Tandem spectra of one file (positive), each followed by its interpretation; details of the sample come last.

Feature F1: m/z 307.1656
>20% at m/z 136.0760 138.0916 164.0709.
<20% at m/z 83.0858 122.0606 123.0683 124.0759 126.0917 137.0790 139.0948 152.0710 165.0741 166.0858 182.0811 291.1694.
Formula candidates: C16H23N2O4+ (79% of fragment height). The first would be C16H22N2O4 as [M+H]+. Under C16H23N2O4+: fragments: 182.0811 C9H12NO3+, 166.0858 C9H12NO2+, 164.0709 C9H10NO2+, 152.0710 C8H10NO2+, 138.0916 C8H12NO+, 136.0760 C8H10NO+, 126.0917 C7H12NO+, 124.0759 C7H10NO+. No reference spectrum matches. Elutes at 2.7 min.

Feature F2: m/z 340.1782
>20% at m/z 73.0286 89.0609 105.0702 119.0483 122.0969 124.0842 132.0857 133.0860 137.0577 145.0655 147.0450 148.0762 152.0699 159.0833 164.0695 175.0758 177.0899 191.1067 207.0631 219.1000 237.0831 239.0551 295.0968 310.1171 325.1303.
Small ions: 133.0860 C6H13O3+, 122.0969 C8H12N+, 105.0702 C8H9+, 73.0286 C3H5O2+. Often a marker: 133.0860 (polyethylene glycol unit); isomers are possible. No confident formula. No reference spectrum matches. Elutes at 2.7 min.

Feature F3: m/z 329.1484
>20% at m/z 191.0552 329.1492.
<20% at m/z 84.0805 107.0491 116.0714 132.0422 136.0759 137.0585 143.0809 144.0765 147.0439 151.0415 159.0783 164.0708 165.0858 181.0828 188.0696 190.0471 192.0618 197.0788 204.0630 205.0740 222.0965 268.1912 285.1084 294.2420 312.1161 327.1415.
Best ion formula, uncertain: C16H22N2NaO4+. This ion alone may not settle the call. Estimated probability 0.62. Elutes at 2.7 min.
Peak assignments: 84.0805 C5H10N+; 107.0491 C7H7O+; 116.0714 C5H10NO2+; 132.0422 C6H7NNaO+; 136.0759 C8H10NO+; 137.0585 C6H10NaO2+; 143.0809 C6H11N2O2+; 147.0439 C9H7O2+; 159.0783 C9H12NaO+; 164.0708 C9H10NO2+; 188.0696 C9H11NNaO2+; 190.0471 C8H9NNaO3+; 191.0552 C8H10NNaO3+•; 197.0788 C8H14NaO4+; 204.0630 C9H11NNaO3+; 205.0740 C11H11NO3+•; 329.1492 C16H22N2NaO4+ precursor

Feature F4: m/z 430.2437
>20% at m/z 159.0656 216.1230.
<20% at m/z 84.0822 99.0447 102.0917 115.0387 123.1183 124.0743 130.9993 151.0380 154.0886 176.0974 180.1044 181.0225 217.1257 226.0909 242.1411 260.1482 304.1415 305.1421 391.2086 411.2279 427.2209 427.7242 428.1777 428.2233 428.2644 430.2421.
Small ions: 159.0656 C7H11O4+, 115.0387 C5H7O3+, 102.0917 C5H12NO+. No confident formula. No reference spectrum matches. Elutes at 2.7 min.

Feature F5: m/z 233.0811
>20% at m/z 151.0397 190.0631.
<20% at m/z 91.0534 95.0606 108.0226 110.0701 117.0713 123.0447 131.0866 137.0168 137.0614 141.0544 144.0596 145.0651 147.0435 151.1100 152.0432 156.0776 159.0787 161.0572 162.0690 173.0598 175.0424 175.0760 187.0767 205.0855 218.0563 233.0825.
Best ion formula, uncertain: C13H13O4+. This ion alone may not settle the call. Estimated probability 0.80. Elutes at 2.7 min.
Peak assignments: 145.0651 C10H9O+ loss of C3H4O3; 151.0397 C8H7O3+ loss of C5H6O; 173.0598 C11H9O2+ loss of C2H4O2; 187.0767 C12H11O2+ loss of CH2O2; 190.0631 C11H10O3+•; 205.0855 C12H13O3+ loss of CO; 233.0825 C13H13O4+ precursor

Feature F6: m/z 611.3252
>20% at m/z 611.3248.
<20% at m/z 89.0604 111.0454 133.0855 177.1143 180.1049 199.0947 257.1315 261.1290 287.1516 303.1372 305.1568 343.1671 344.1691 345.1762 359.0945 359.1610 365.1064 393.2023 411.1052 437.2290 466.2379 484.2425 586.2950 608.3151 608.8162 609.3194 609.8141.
Best ion formula, uncertain: C33H45N4O7+. The selected precursor is its M+2 isotope peak. Estimated probability 0.69. Elutes at 2.7 min.

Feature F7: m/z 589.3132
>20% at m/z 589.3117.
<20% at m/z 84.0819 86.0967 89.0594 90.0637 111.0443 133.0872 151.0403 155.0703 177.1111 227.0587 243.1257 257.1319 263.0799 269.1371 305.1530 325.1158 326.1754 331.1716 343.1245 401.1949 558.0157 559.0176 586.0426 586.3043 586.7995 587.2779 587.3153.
Small ions: 155.0703 C8H11O3+, 111.0443 C6H7O2+, 89.0594 C4H9O2+, 86.0967 C5H12N+. Often a marker: 89.0594 (polyethylene glycol unit), 86.0967 (leucine or isoleucine immonium); isomers are possible. No confident formula. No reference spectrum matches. Elutes at 2.7 min.

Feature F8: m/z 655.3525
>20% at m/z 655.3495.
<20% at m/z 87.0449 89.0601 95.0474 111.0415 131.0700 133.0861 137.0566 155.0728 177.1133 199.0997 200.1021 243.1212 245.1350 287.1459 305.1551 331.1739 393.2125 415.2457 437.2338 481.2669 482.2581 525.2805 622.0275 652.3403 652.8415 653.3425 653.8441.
Small ions: 133.0861 C6H13O3+, 89.0601 C4H9O2+. Often a marker: 133.0861 (polyethylene glycol unit), 89.0601 (polyethylene glycol unit); isomers are possible. No confident formula. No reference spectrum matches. Elutes at 2.8 min.

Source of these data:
Run details: a blank or control run
